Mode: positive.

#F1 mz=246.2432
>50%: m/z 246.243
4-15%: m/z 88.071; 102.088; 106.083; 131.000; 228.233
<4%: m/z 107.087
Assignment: The ion is C14H32NO2+. This scan alone may not settle the call. Observed at 324 s.

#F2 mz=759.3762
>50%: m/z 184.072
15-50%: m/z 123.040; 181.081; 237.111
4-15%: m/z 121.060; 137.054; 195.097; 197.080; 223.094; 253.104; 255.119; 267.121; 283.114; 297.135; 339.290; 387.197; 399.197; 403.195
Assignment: Unknown. Observed at 657 s.

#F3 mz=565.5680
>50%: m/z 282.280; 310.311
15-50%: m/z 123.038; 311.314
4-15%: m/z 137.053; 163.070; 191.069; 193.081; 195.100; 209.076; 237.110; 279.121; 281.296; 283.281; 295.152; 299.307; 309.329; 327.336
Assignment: Best ion formula, uncertain: C36H73N2O2+. This scan alone may not settle the call. Observed at 719 s.
Possible structures for C36H72N2O2 [M+H]+ (probability): N-[2-(hexadecanoylamino)ethyl]octadecanamide, CCCCCCCCCCCCCCCCCC(=O)NCCNC(=O)CCCCCCCCCCCCCCC, p=0.14; N-[4-(hexadecanoylamino)butyl]hexadecanamide, CCCCCCCCCCCCCCCC(=O)NCCCCNC(=O)CCCCCCCCCCCCCCC, p=0.07; none of these, p=0.79
Assigned peaks: 281.296: C18H37N2+; 282.280: C18H36NO+; 299.307: C18H39N2O+; 310.311: C20H40NO+; 327.336: C20H43N2O+

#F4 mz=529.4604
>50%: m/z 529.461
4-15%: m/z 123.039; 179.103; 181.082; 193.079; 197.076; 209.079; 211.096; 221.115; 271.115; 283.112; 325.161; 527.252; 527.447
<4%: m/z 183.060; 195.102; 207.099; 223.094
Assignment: Best ion formula, uncertain: C33H62NaO3+. This ion alone may not settle the call. Observed at 721 s.

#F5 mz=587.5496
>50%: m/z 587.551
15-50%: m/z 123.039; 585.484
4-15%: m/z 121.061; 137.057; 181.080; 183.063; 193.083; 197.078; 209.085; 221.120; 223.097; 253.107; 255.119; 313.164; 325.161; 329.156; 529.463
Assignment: Best ion formula, uncertain: C36H72N2NaO2+. This ion alone may not settle the call. Observed at 722 s.

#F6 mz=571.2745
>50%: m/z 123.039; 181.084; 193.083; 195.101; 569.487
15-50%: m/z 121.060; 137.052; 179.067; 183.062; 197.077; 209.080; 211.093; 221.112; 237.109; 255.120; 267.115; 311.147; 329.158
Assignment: Formula candidates: C25H45N2NaO9P+, score 0.08. Observed at 765 s.

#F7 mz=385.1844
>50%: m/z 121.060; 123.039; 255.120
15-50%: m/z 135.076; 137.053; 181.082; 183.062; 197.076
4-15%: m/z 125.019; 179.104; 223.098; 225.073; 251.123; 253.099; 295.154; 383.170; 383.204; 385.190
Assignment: Best ion formula, uncertain: C17H30NaO8+. Observed at 807 s.
Assigned peaks: 179.104: C9H16NaO2+; 181.082: C8H14NaO3+; 183.062: C7H12NaO4+; 197.076: C8H14NaO4+; 225.073: C9H14NaO5+; 251.123: C12H20NaO4+; 295.154: C16H23O5+

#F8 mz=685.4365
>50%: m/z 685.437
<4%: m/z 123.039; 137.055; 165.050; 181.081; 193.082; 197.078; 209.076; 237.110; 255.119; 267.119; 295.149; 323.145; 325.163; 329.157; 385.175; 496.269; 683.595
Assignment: The ion is C42H63NaO4P+. This ion alone may not settle the call. Observed at 824 s.

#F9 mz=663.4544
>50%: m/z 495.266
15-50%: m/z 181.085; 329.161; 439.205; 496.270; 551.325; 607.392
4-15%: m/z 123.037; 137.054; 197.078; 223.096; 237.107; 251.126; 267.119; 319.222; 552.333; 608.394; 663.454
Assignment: [M+H]+ of C42H63O4P; best candidate, uncertain: Tris(2,4-di-tert-butylphenyl)phosphate, CC(C)(C)c1ccc(OP(=O)(Oc2ccc(C(C)(C)C)cc2C(C)(C)C)Oc2ccc(C(C)(C)C)cc2C(C)(C)C)c(C(C)(C)C)c1. Observed at 824 s.
Possible structures for C42H63O4P [M+H]+ (probability): Tris(2,4-di-tert-butylphenyl)phosphate, CC(C)(C)c1ccc(OP(=O)(Oc2ccc(C(C)(C)C)cc2C(C)(C)C)Oc2ccc(C(C)(C)C)cc2C(C)(C)C)c(C(C)(C)C)c1, p=0.55; tris(2,6-ditert-butylphenyl) phosphate, CC(C)(C)c1cccc(C(C)(C)C)c1OP(=O)(Oc1c(C(C)(C)C)cccc1C(C)(C)C)Oc1c(C(C)(C)C)cccc1C(C)(C)C, p=0.03; none of these, p=0.42
Assigned peaks: 439.205: C26H32O4P+; 495.266: C30H40O4P+; 551.325: C34H48O4P+; 607.392: C38H56O4P+; 663.454: C42H64O4P+ (precursor)

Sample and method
Organism or sample type: Homo sapiens
Acquired on: maXis
This injection: blank injection
This injection: material: sputum; clinical group: cystic fibrosis; method: Bruker maXis Impact II, C18 reversed-phase LC-MS/MS; extract: ethyl acetate and methanol
Dataset: Longitudinal CF Sputum Samples
Accession: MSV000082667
